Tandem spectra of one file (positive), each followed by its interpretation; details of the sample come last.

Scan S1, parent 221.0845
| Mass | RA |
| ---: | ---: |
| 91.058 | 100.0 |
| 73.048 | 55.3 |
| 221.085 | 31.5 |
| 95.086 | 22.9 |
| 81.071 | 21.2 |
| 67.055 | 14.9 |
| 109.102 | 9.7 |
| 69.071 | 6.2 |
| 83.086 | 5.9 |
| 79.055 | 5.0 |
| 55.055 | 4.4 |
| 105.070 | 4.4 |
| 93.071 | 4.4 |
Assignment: Fragments with one fitting formula: 109.102 C8H13+, 95.086 C7H11+, 83.086 C6H11+, 81.071 C6H9+, 69.071 C5H9+, 67.055 C5H7+. No confident formula. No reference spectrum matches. tR 0.1 min.

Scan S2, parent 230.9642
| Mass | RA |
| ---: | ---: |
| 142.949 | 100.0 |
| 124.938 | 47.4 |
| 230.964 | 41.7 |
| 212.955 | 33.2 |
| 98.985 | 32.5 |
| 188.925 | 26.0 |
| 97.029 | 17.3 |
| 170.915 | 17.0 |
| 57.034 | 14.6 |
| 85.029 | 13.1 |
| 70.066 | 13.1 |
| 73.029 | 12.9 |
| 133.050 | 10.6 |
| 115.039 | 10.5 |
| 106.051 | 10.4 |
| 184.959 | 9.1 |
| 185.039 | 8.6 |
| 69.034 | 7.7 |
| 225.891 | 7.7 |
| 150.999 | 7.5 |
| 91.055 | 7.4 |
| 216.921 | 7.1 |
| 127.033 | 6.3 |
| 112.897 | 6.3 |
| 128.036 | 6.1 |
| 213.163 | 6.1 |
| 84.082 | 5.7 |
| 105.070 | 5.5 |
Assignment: Neutral losses: H2O to 212.955. No confident formula. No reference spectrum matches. tR 0.4 min.

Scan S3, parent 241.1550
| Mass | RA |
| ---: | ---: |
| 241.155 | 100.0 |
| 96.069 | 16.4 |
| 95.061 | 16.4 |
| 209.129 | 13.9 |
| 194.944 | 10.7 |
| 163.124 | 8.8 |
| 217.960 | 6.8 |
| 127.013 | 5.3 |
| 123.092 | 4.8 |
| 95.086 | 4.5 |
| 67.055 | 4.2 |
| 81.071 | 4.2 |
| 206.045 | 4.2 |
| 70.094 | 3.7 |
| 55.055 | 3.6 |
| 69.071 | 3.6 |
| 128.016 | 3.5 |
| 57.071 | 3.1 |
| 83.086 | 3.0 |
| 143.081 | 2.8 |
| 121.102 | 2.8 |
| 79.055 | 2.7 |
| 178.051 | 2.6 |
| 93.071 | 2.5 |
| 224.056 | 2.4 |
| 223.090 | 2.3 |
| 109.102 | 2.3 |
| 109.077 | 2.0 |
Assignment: Ion formula probably C12H21N2O3+. tR 2.1 min.
Ranked candidates for C12H20N2O3 [M+H]+: Tetrabarbital, CCCC(CC)C1(CC)C(=O)NC(=O)NC1=O 0.27; Hexethal, CCCCCCC1(CC)C(=O)N=C(O)NC1=O 0.05; none of these 0.68
Peaks: 55.055 C4H7+; 57.071 C4H9+; 67.055 C5H7+; 69.071 C5H9+; 79.055 C6H7+; 81.071 C6H9+; 83.086 C6H11+; 93.071 C7H9+; 95.061 C5H7N2+; 95.086 C7H11+; 109.077 C6H9N2+; 109.102 C8H13+; 121.102 C9H13+; 123.092 C7H11N2+; 163.124 C10H15N2+ (loss of C2H6O3); 209.129 C11H17N2O2+ (loss of CH4O); 241.155 C12H21N2O3+ (precursor)

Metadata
Sample origin: Mus musculus
MS platform: Q Exactive Plus
Preparation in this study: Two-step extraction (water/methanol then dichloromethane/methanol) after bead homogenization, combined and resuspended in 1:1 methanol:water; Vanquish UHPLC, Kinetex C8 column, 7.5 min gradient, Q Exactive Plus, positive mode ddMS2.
Treatment: uninfected control
Health: healthy
Latitude and longitude as deposited: 35.19 N, 97.44 W
Material: lung tissue
Method: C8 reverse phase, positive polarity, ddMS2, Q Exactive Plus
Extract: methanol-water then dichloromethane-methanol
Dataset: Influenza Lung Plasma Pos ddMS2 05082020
